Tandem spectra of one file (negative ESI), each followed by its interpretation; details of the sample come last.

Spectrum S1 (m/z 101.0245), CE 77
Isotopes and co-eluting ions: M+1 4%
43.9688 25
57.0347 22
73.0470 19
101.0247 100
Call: Ion C4H5O3-, likely [M-H]- of C4H6O3; structure open. Retention time: 177 s.

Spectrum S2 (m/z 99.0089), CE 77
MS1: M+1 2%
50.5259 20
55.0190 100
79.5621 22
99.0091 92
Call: Ion C4H3O3-, likely [M-H]- of C4H4O3; structure open. This scan alone may not settle the call. Confidence 0.82. Retention time: 172 s.
Ranked candidates for C4H4O3 [M-H]-: Succinic anhydride, O=C1CCC(=O)O1 0.29 | O=C(O)C1C2OC21 (in silico) 0.03 | something else 0.68
Peak assignments: 55.0190 = C3H3O- loss of CO2 | 99.0091 = C4H3O3- (precursor)

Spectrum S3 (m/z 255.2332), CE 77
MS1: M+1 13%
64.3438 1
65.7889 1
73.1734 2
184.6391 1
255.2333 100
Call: Composition C16H31O2-; not identified further. This scan alone may not settle the call. Retention time: 169 s.

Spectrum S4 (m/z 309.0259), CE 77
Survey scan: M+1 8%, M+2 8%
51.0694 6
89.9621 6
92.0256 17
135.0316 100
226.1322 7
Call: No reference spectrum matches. No confident formula. Retention time: 170 s.

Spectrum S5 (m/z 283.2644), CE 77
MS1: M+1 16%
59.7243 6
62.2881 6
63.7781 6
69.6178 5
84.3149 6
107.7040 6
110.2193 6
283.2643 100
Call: Ion formula probably C18H35O2-. This scan alone may not settle the call. Retention time: 176 s.

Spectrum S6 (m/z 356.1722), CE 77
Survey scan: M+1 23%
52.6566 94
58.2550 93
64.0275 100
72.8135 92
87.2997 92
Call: Ion formula probably C17H26NO7-. This scan alone may not settle the call. Much of the strong signal is not assigned to this ion. Retention time: 174 s.

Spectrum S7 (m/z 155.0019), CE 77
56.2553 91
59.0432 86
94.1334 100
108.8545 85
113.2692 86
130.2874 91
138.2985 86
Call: Ion formula probably C3H7O5S-. Another ion of the same compound would help confirm this. Much of the strong signal is not assigned to this ion. Retention time: 174 s.

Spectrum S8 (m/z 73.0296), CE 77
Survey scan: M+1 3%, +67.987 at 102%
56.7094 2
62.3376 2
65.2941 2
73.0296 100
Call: Ion formula probably C3H5O2-. This scan alone may not settle the call. Retention time: 167 s.

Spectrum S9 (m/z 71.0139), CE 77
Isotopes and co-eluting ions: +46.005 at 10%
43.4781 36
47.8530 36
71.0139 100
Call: Composition C3H3O2-; not identified further. Possibly formed in the source. Retention time: 176 s.

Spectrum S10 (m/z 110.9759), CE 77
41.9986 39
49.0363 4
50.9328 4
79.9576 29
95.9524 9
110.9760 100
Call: Composition CH3O4S-; not identified further. Retention time: 176 s.

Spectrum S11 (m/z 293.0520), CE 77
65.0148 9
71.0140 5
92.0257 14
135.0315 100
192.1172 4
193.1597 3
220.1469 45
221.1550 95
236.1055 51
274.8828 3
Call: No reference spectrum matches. No confident formula. The spectrum may be mixed. Retention time: 168 s.

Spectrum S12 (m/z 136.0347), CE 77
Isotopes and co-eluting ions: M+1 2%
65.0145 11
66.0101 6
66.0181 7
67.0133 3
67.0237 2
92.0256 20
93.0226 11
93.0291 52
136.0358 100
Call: Composition C5H3N4O-; not identified further. The selected precursor is its M+1 isotope peak. Retention time: 168 s.

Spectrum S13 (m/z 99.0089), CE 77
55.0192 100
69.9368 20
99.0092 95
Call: Ion C4H3O3-, likely [M-H]- of C4H4O3; structure open. This scan alone may not settle the call. Confidence 0.92. Retention time: 168 s.
Ranked candidates for C4H4O3 [M-H]-: Succinic anhydride, O=C1CCC(=O)O1 0.29 | 4-oxobut-3-enoic acid, O=C=CCC(=O)O 0.04 | 3-methyloxirene-2-carboxylic acid, CC1=C(C(=O)O)O1 0.04 | 2H-oxete-3-carboxylic acid, O=C(O)C1=COC1 0.03 | something else 0.60
Peak assignments: 55.0192 = C3H3O- loss of CO2 | 99.0092 = C4H3O3- (precursor)

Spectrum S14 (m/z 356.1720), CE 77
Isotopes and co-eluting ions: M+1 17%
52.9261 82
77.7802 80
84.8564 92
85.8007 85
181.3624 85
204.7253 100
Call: Ion formula probably C17H26NO7-. This scan alone may not settle the call. Much of the strong signal is not assigned to this ion. Retention time: 177 s.

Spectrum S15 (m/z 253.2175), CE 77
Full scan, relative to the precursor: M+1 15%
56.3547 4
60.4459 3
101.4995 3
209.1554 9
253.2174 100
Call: Composition C16H29O2-; not identified further. This scan alone may not settle the call. Retention time: 176 s.

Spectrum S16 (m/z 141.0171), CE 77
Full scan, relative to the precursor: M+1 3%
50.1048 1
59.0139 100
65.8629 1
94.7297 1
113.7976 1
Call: Ion formula probably C4H6NaO4-. Another ion of the same compound would help confirm this. Confidence 0.81. Retention time: 167 s.
Peak assignments: 59.0139 = C2H3O2- loss of C2H3NaO2

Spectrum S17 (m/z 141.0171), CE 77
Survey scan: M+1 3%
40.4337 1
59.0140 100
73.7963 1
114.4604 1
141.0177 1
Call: Ion formula probably C4H6NaO4-. Another ion of the same compound would help confirm this. Confidence 0.87. Retention time: 171 s.
Peak assignments: 59.0140 = C2H3O2- loss of C2H3NaO2 | 141.0177 = C4H6NaO4- (precursor)

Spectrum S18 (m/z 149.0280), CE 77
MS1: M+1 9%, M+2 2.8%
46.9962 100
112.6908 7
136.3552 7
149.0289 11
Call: [M-H]- of C5H10O3S, probably 2-hydroxy-4-(methylthio)butanoate, CSCCC(O)C(=O)O. This scan alone may not settle the call. Confidence 0.71. Retention time: 175 s.
Ranked candidates for C5H10O3S [M-H]-: 2-hydroxy-4-(methylthio)butanoate, CSCCC(O)C(=O)O 0.71 | something else 0.29
Peak assignments: 46.9962 = CH3S- loss of C4H6O3 | 149.0289 = C5H9O3S- (precursor)

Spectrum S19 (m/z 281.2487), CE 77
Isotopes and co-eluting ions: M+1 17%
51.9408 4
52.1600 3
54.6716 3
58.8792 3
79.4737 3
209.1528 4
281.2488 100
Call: Composition C18H33O2-; not identified further. This scan alone may not settle the call. Retention time: 173 s.

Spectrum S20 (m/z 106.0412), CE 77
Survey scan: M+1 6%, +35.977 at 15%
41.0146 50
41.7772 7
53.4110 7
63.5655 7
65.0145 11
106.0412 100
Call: Ion C5H4N3-, likely [M-H]- of C5H5N3; structure open. Confidence 0.90. Retention time: 171 s.
Ranked candidates for C5H5N3 [M-H]-: 5-ethynyl-1H-imidazol-2-amine, C#Cc1cnc(N)[nH]1 0.11 | CC(CC#N)=NC#N (in silico) 0.04 | something else 0.85
Peak assignments: 65.0145 = C3HN2- loss of C2H3N | 106.0412 = C5H4N3- (precursor)

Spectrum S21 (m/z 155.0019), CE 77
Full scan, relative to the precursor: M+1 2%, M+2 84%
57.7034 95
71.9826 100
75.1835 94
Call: Ion formula probably C3H7O5S-. Another ion of the same compound would help confirm this. Much of the strong signal is not assigned to this ion. Retention time: 178 s.

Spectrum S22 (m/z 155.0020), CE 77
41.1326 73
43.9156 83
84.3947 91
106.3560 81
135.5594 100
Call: Ion formula probably C3H7O5S-. This scan alone may not settle the call. Much of the strong signal is not assigned to this ion. Retention time: 167 s.

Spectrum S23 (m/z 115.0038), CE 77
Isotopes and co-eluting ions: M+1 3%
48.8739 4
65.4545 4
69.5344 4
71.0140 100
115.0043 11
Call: Ion C4H3O4-, likely [M-H]- of C4H4O4; structure open. This scan alone may not settle the call. Confidence 0.85. Retention time: 170 s.
Ranked candidates for C4H4O4 [M-H]-: Fumaric acid, O=C(O)C=CC(=O)O 0.37 | 2-oxooxetane-3-carboxylic acid, O=C(O)C1COC1=O 0.09 | 3-hydroxy-4-oxobut-2-enoic acid, O=CC(O)=CC(=O)O 0.06 | something else 0.48
Peak assignments: 71.0140 = C3H3O2- loss of CO2 | 115.0043 = C4H3O4- (precursor)

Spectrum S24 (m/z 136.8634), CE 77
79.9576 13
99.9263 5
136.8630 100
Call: Reads as inorganic or metal-containing ion. This scan alone may not settle the call. Confidence 0.78. The spectrum may be mixed. Retention time: 171 s.

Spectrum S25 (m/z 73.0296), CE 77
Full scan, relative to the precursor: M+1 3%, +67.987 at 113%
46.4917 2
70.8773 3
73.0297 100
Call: Composition C3H5O2-; not identified further. This scan alone may not settle the call. Retention time: 171 s.

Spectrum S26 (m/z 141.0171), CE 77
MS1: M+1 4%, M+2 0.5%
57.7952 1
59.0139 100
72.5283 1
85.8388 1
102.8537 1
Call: Ion formula probably C4H6NaO4-. Another ion of the same compound would help confirm this. Confidence 0.82. Retention time: 174 s.
Peak assignments: 59.0139 = C2H3O2- loss of C2H3NaO2

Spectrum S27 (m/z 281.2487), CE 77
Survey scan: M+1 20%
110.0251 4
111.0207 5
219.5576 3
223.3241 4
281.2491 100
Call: Ion formula probably C18H33O2-. Possibly formed in the source. Retention time: 169 s.

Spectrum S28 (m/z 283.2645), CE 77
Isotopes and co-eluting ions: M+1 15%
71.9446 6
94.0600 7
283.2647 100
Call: Composition C18H35O2-; not identified further. This scan alone may not settle the call. Retention time: 169 s.

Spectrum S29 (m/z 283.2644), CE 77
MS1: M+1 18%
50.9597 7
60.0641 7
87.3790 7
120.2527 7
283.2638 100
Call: Composition C18H35O2-; not identified further. This scan alone may not settle the call. Retention time: 173 s.

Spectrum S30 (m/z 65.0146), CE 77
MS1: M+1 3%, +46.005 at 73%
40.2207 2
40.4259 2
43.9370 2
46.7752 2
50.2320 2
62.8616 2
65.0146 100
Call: Composition C3HN2-; not identified further. This scan alone may not settle the call. Retention time: 177 s.

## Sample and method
Organism or sample type: Escherichia coli
Instrument: Thermo Orbitrap Exploris 240
Preparation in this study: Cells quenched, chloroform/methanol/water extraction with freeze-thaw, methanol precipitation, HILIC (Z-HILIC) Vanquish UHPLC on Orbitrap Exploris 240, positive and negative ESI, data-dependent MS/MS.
Strain: clinical isolate
Time: 4 h
Material: bacterial cell pellet
Dose: 4x MIC
Study: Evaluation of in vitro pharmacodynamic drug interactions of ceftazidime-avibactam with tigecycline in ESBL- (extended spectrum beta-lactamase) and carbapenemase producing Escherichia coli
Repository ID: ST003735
